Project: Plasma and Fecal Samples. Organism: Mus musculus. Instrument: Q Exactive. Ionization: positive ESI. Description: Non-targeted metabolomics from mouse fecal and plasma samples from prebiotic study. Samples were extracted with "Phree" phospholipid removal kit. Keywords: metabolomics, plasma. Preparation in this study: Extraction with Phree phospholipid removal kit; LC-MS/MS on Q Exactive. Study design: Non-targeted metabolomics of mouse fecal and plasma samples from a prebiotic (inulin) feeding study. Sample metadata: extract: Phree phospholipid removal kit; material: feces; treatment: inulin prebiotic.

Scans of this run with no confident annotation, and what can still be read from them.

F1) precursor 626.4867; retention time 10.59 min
(85.102, 18) C6H13+
(87.045, 15) C4H7O2+
(89.060, 45) C4H9O2+
(97.102, 8) C7H13+
(103.040, 100) C4H7O3+
(103.076, 15) C5H11O2+
(117.091, 6) C6H13O2+
(131.071, 7) C6H11O3+
(133.086, 19) C6H13O3+
(147.065, 10) C6H11O4+
(147.102, 6) C7H15O3+
(177.112, 7) C8H17O4+
(235.118, 5) C10H19O6+
(313.310, 7) C20H41O2+
What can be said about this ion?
Tentatively CCCCCCCCCCCCCCCCOCCOCCOCCOCCOCCOCCOCCOCC(=O)O or a related isomer (C32H64O10, [M+NH4]+). (p = 0.68).
Candidates for C32H64O10 [M+NH4]+, with the chance of each: CCCCCCCCCCCCCCCCOCCOCCOCCOCCOCCOCCOCCOCC(=O)O 0.68 | something else 0.32

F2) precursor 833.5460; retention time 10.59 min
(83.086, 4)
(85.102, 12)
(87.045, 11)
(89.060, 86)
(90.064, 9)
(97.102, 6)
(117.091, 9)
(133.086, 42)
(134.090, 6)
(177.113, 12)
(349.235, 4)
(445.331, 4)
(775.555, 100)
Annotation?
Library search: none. No formula scored well. Low-mass fragments fit 133.086 C6H13O3+, 117.091 C6H13O2+, 97.102 C7H13+, 89.060 C4H9O2+, 87.045 C4H7O2+, 85.102 C6H13+. Often a marker: 133.086 (polyethylene glycol unit), 89.060 (polyethylene glycol unit); isomers are possible.

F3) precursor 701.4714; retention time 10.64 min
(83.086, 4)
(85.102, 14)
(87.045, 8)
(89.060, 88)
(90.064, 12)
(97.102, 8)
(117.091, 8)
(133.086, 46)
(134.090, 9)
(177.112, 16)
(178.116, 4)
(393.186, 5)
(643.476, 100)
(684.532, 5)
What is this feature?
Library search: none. No formula scored well. Low-mass fragments fit 133.086 C6H13O3+, 117.091 C6H13O2+, 97.102 C7H13+, 89.060 C4H9O2+, 87.045 C4H7O2+, 85.102 C6H13+. Often a marker: 133.086 (polyethylene glycol unit), 89.060 (polyethylene glycol unit); isomers are possible.

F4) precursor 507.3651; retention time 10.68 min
(89.060, 2)
(105.070, 2) C8H9+
(133.086, 1)
(211.094, 26) C9H16NaO4+
(225.110, 19) C10H18NaO4+
(507.367, 100) C28H52NaO6+ precursor
What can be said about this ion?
Best ion formula, uncertain: C28H52NaO6+. Another ion of the same compound would help confirm this. (p = 0.63)

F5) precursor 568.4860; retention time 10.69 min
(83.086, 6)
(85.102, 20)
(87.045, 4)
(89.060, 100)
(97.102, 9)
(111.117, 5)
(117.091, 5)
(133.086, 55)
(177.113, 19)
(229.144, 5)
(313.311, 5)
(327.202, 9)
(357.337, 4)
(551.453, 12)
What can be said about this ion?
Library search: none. No formula scored well. Low-mass fragments fit 133.086 C6H13O3+, 117.091 C6H13O2+, 97.102 C7H13+, 89.060 C4H9O2+, 85.102 C6H13+, 83.086 C6H11+. Often a marker: 133.086 (polyethylene glycol unit), 89.060 (polyethylene glycol unit); isomers are possible.

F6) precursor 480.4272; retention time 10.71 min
(83.086, 5) C6H11+
(85.102, 18) C6H13+
(89.060, 100)
(97.102, 8) C7H13+
(105.070, 3)
(111.117, 4)
(133.086, 56)
(151.097, 4) C6H15O4+
(177.113, 13)
(195.123, 4)
(239.149, 21) C10H23O6+
(313.311, 5)
(381.355, 4)
(463.400, 29) C26H55O6+ (loss of NH3)
What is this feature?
Tentatively 2-[2-[2-[2-(2-hexadecoxyethoxy)ethoxy]ethoxy]ethoxy]ethanol, CCCCCCCCCCCCCCCCOCCOCCOCCOCCOCCO or a related isomer (C26H54O6, [M+NH4]+). (p = 0.68).
Candidates for C26H54O6 [M+NH4]+, with the chance of each: 2-[2-[2-[2-(2-hexadecoxyethoxy)ethoxy]ethoxy]ethoxy]ethanol, CCCCCCCCCCCCCCCCOCCOCCOCCOCCOCCO 0.68 | something else 0.32

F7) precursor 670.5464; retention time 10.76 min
(81.071, 20) C6H9+
(83.086, 19) C6H11+
(85.102, 35) C6H13+
(87.045, 14) C4H7O2+
(89.060, 100)
(95.086, 20) C7H11+
(97.102, 26) C7H13+
(109.102, 13) C8H13+
(117.092, 20) C6H13O2+
(133.086, 36)
(177.113, 16)
(277.216, 24) C18H29O2+
(295.226, 14) C18H31O3+
(309.242, 13) C19H33O3+
What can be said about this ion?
Ion C35H76NO10+, likely [M+NH4]+ of C35H72O10; structure open. (p = 0.71).
Candidates for C35H72O10 [M+NH4]+, with the chance of each: CCCCCCCCCCCCCCCCOCCOCCOCCOCCOCCOCCOCCOCCOCCOC 0.16 | CCCCCCCCCCCCCCOCC(C)OCC(C)OCC(C)OCCOCCOCCOCCOCCOCCO 0.09 | CCCCCCCCCCCCCCCCCOCCOCCOCCOCCOCCOCCOCCOCCOCCO 0.05 | something else 0.70

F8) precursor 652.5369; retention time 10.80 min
(81.071, 37) C6H9+
(83.086, 55) C6H11+
(85.102, 12) C6H13+
(87.045, 17) C4H7O2+
(89.060, 100)
(95.086, 45) C7H11+
(97.102, 70) C7H13+
(109.102, 31) C8H13+
(111.117, 36) C8H15+
(117.091, 21) C6H13O2+
(123.117, 16) C9H15+
(125.133, 14) C9H17+
(133.086, 50)
(177.112, 22)
What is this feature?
Best ion formula, uncertain: C35H74NO9+. Another ion of the same compound would help confirm this. (p = 0.61)

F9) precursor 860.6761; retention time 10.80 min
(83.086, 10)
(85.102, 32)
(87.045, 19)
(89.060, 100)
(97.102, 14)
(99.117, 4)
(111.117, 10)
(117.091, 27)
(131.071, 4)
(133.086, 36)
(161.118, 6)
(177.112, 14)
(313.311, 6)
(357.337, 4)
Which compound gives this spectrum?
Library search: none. No formula scored well. Low-mass fragments fit 161.118 C8H17O3+, 133.086 C6H13O3+, 117.091 C6H13O2+, 111.117 C8H15+, 97.102 C7H13+, 89.060 C4H9O2+, 87.045 C4H7O2+, 85.102 C6H13+, 83.086 C6H11+. Often a marker: 133.086 (polyethylene glycol unit), 89.060 (polyethylene glycol unit); isomers are possible.

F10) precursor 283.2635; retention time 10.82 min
(81.071, 66) C6H9+
(83.086, 65) C6H11+
(93.071, 35) C7H9+
(95.086, 67) C7H11+
(97.065, 32) C6H9O+
(97.102, 67) C7H13+
(107.086, 42) C8H11+
(109.102, 37) C8H13+
(111.117, 32) C8H15+
(121.102, 72) C9H13+
(135.117, 81) C10H15+
(149.133, 56) C11H17+
(233.227, 100) C17H29+ (loss of CH6O2)
(251.237, 71) C17H31O+ (loss of CH4O)
What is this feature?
Composition C18H35O2+; not identified further. Class: Fatty Acyls. (p = 1.00)

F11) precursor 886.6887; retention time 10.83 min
(81.071, 28) C6H9+
(83.086, 45) C6H11+
(85.102, 9) C6H13+
(87.045, 24) C4H7O2+
(89.060, 100) C4H9O2+
(95.086, 29) C7H11+
(97.102, 56) C7H13+
(109.102, 17) C8H13+
(111.117, 30) C8H15+
(117.091, 33) C6H13O2+
(123.117, 11) C9H15+
(125.133, 11) C9H17+
(133.086, 49) C6H13O3+
(177.112, 19) C8H17O4+
What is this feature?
Best ion formula, uncertain: C46H96NO14+. Another ion of the same compound would help confirm this. (p = 0.55)

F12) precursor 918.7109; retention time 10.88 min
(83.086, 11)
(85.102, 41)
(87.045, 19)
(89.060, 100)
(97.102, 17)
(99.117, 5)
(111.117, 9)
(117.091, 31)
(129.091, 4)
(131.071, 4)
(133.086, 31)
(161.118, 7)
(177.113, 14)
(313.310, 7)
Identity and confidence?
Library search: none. No formula scored well. Low-mass fragments fit 161.118 C8H17O3+, 133.086 C6H13O3+, 117.091 C6H13O2+, 111.117 C8H15+, 97.102 C7H13+, 89.060 C4H9O2+, 87.045 C4H7O2+, 85.102 C6H13+, 83.086 C6H11+. Often a marker: 133.086 (polyethylene glycol unit), 89.060 (polyethylene glycol unit); isomers are possible.

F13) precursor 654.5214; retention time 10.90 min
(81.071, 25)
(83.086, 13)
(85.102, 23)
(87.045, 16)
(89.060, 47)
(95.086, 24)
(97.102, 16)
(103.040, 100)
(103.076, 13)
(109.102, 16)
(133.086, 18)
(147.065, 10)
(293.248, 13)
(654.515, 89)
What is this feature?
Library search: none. No formula scored well. Low-mass fragments fit 133.086 C6H13O3+, 109.102 C8H13+, 103.076 C5H11O2+, 103.040 C4H7O3+, 97.102 C7H13+, 95.086 C7H11+, 89.060 C4H9O2+, 87.045 C4H7O2+, 85.102 C6H13+, 83.086 C6H11+, 81.071 C6H9+. Often a marker: 133.086 (polyethylene glycol unit), 89.060 (polyethylene glycol unit); isomers are possible.

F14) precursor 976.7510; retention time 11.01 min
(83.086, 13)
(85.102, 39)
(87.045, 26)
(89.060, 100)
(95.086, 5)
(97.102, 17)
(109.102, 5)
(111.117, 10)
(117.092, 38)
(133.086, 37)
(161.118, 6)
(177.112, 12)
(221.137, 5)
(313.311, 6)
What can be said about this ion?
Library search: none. No formula scored well. Low-mass fragments fit 161.118 C8H17O3+, 133.086 C6H13O3+, 117.092 C6H13O2+, 111.117 C8H15+, 97.102 C7H13+, 95.086 C7H11+, 89.060 C4H9O2+, 87.045 C4H7O2+, 85.102 C6H13+, 83.086 C6H11+. Often a marker: 133.086 (polyethylene glycol unit), 89.060 (polyethylene glycol unit); isomers are possible.

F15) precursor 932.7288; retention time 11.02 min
(83.086, 13) C6H11+
(85.102, 42) C6H13+
(87.045, 20) C4H7O2+
(89.060, 100) C4H9O2+
(97.102, 18) C7H13+
(99.117, 6) C7H15+
(111.117, 11) C8H15+
(117.092, 34) C6H13O2+
(129.091, 4) C7H13O2+
(133.086, 31) C6H13O3+
(161.118, 8) C8H17O3+
(177.113, 14) C8H17O4+
(313.311, 10) C20H41O2+
(357.336, 4) C22H45O3+
What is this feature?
Ion C48H102NO15+, likely [M+NH4]+ of C48H98O15; structure open. (p = 0.71)

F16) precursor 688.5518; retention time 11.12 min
(81.071, 21) C6H9+
(95.086, 21) C7H11+
(109.102, 16) C8H13+
(135.117, 18) C10H15+
(147.117, 18) C11H15+
(149.133, 13) C11H17+
(161.133, 11) C12H17+
(163.148, 11) C12H19+
(261.222, 17) C18H29O+
(279.232, 100) C18H31O2+
(297.243, 56) C18H33O3+
(339.269, 12) C24H35O+
(355.263, 33) C24H35O2+
(357.279, 76) C24H37O2+
Identity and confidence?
Best ion formula, uncertain: C42H74NO6+. (p = 0.77)

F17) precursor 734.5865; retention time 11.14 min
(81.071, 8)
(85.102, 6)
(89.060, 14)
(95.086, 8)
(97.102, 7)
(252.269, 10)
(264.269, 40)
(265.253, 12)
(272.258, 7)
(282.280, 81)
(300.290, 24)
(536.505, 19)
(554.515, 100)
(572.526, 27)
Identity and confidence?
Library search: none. Tentative formulas, best first: C44H81NO5P+ (score 0.20, explains 100%). Low-mass fragments fit 97.102 C7H13+, 95.086 C7H11+, 89.060 C4H9O2+, 85.102 C6H13+, 81.071 C6H9+.

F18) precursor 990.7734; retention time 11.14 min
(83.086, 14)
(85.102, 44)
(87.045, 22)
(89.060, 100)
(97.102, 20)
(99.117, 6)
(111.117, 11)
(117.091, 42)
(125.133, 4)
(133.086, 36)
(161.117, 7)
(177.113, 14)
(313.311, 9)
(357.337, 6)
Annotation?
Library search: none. No formula scored well. Low-mass fragments fit 133.086 C6H13O3+, 117.091 C6H13O2+, 111.117 C8H15+, 99.117 C7H15+, 97.102 C7H13+, 89.060 C4H9O2+, 87.045 C4H7O2+, 85.102 C6H13+, 83.086 C6H11+. Often a marker: 133.086 (polyethylene glycol unit), 89.060 (polyethylene glycol unit); isomers are possible.

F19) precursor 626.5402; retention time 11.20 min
(81.071, 88) C6H9+
(93.070, 25) C7H9+
(95.086, 84) C7H11+
(109.102, 58) C8H13+
(121.102, 38) C9H13+
(123.117, 38) C9H15+
(135.117, 29) C10H15+
(261.222, 43) C18H29O+
(263.237, 37) C18H31O+
(279.232, 100) C18H31O2+
(293.248, 25) C19H33O2+
(311.258, 34) C19H35O3+
(541.462, 34) C36H61O3+ (loss of CH11NO3)
(559.473, 31) C36H63O4+ (loss of CH9NO2)
Annotation?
Ion C37H72NO6+, likely [M+NH4]+ of C37H68O6; structure open. (p = 0.83)

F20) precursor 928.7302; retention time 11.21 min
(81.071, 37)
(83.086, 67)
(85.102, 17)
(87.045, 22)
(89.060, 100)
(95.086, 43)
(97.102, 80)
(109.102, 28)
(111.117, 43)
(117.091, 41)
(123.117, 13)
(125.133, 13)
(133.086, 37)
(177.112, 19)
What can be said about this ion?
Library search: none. No formula scored well. Low-mass fragments fit 133.086 C6H13O3+, 125.133 C9H17+, 123.117 C9H15+, 117.091 C6H13O2+, 111.117 C8H15+, 109.102 C8H13+, 97.102 C7H13+, 95.086 C7H11+, 89.060 C4H9O2+, 87.045 C4H7O2+, 85.102 C6H13+, 83.086 C6H11+, 81.071 C6H9+. Often a marker: 133.086 (polyethylene glycol unit), 89.060 (polyethylene glycol unit); isomers are possible.

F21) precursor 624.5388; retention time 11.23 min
(83.086, 42) C6H11+
(85.102, 100) C6H13+
(87.081, 18) C5H11O+
(89.060, 64)
(97.102, 67) C7H13+
(109.102, 16) C8H13+
(111.117, 39) C8H15+
(117.091, 25) C6H13O2+
(173.118, 20) C9H17O3+
(175.133, 17) C9H19O3+
(195.138, 16) C12H19O2+
(269.284, 17) C18H37O+
(277.217, 17) C18H29O2+
(357.337, 42)
Which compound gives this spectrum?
Best ion formula, uncertain: C34H74NO8+. A better scan would help confirm this. (p = 0.69)

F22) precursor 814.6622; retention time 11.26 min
(83.086, 13) C6H11+
(85.102, 48) C6H13+
(87.045, 12) C4H7O2+
(89.060, 100)
(97.102, 20) C7H13+
(99.117, 7) C7H15+
(111.117, 10) C8H15+
(117.091, 26) C6H13O2+
(131.107, 7) C7H15O2+
(133.086, 16)
(161.117, 6) C8H17O3+
(177.112, 14)
(313.310, 17) C20H41O2+
(357.337, 6) C22H45O3+
Which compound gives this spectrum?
Tentatively CCCCCCCCCCCCCCCCCCOCCOCCOCCCCCOCCOCCOCCOCCOCCOCCOCCOCCO or a related isomer (C43H88O12, [M+NH4]+). (p = 0.51)

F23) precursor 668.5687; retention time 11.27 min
(81.071, 10) C6H9+
(83.086, 18) C6H11+
(85.102, 56) C6H13+
(87.045, 12) C4H7O2+
(89.060, 100)
(95.086, 8) C7H11+
(97.102, 24) C7H13+
(99.117, 8) C7H15+
(111.117, 15) C8H15+
(117.092, 26) C6H13O2+
(131.107, 9) C7H15O2+
(133.086, 16)
(177.113, 12)
(341.342, 10) C22H45O2+
Best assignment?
Best ion formula, uncertain: C36H78NO9+. (p = 0.56).
Candidates for C36H74O9 [M+NH4]+, with the chance of each: CCCCCCCCCCCCCCCCOCCOCCOCCOCCOCCOCCOCCOCCOCCCC 0.11 | something else 0.89

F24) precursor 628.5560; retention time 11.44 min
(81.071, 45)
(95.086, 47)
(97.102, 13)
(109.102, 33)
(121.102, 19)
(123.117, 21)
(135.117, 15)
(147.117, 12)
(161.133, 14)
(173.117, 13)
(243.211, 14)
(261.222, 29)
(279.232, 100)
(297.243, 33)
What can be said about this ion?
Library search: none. No formula scored well. Low-mass fragments fit 161.133 C12H17+, 147.117 C11H15+, 135.117 C10H15+, 123.117 C9H15+, 121.102 C9H13+, 109.102 C8H13+, 97.102 C7H13+, 95.086 C7H11+, 81.071 C6H9+.

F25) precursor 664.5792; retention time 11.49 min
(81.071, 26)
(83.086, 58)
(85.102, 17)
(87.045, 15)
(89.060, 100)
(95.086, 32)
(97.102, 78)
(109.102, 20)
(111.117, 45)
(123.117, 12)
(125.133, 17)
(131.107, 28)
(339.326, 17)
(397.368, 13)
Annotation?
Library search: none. Tentative formulas, best first: C41H79NO3P+ (score 0.12, explains 100%). Low-mass fragments fit 131.107 C7H15O2+, 125.133 C9H17+, 123.117 C9H15+, 111.117 C8H15+, 109.102 C8H13+, 97.102 C7H13+, 95.086 C7H11+, 89.060 C4H9O2+, 87.045 C4H7O2+, 85.102 C6H13+, 83.086 C6H11+, 81.071 C6H9+. Often a marker: 89.060 (polyethylene glycol unit); isomers are possible.

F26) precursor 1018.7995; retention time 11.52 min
(83.086, 15) C6H11+
(85.102, 49) C6H13+
(87.045, 18) C4H7O2+
(89.060, 100) C4H9O2+
(97.102, 22) C7H13+
(99.117, 6) C7H15+
(111.117, 11) C8H15+
(117.091, 36) C6H13O2+
(131.107, 5) C7H15O2+
(133.086, 26) C6H13O3+
(161.118, 8) C8H17O3+
(177.112, 14) C8H17O4+
(313.311, 10) C20H41O2+
(357.337, 5) C22H45O3+
What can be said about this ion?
Ion C53H112NO16+, likely [M+NH4]+ of C53H108O16; structure open. (p = 0.73)

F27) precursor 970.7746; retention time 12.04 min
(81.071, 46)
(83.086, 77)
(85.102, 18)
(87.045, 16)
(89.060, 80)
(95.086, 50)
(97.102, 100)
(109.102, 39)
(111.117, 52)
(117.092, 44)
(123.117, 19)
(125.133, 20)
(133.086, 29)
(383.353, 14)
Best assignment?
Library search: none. No formula scored well. Low-mass fragments fit 133.086 C6H13O3+, 125.133 C9H17+, 123.117 C9H15+, 117.092 C6H13O2+, 111.117 C8H15+, 109.102 C8H13+, 97.102 C7H13+, 95.086 C7H11+, 89.060 C4H9O2+, 87.045 C4H7O2+, 85.102 C6H13+, 83.086 C6H11+, 81.071 C6H9+. Often a marker: 133.086 (polyethylene glycol unit), 89.060 (polyethylene glycol unit); isomers are possible.

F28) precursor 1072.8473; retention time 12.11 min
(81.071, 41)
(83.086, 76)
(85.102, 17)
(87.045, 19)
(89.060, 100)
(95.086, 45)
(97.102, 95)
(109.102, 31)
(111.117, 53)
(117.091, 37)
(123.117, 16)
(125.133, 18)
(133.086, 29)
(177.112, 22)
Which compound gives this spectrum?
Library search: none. No formula scored well. Low-mass fragments fit 133.086 C6H13O3+, 125.133 C9H17+, 123.117 C9H15+, 117.091 C6H13O2+, 111.117 C8H15+, 109.102 C8H13+, 97.102 C7H13+, 95.086 C7H11+, 89.060 C4H9O2+, 87.045 C4H7O2+, 85.102 C6H13+, 83.086 C6H11+, 81.071 C6H9+. Often a marker: 133.086 (polyethylene glycol unit), 89.060 (polyethylene glycol unit); isomers are possible.

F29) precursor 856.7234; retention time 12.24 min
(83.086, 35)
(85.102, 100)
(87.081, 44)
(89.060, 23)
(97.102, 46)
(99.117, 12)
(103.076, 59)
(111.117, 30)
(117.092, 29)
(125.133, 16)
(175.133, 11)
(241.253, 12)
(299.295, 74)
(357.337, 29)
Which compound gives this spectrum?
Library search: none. No formula scored well. Low-mass fragments fit 125.133 C9H17+, 117.092 C6H13O2+, 111.117 C8H15+, 103.076 C5H11O2+, 99.117 C7H15+, 97.102 C7H13+, 89.060 C4H9O2+, 87.081 C5H11O+, 85.102 C6H13+, 83.086 C6H11+. Often a marker: 89.060 (polyethylene glycol unit); isomers are possible.
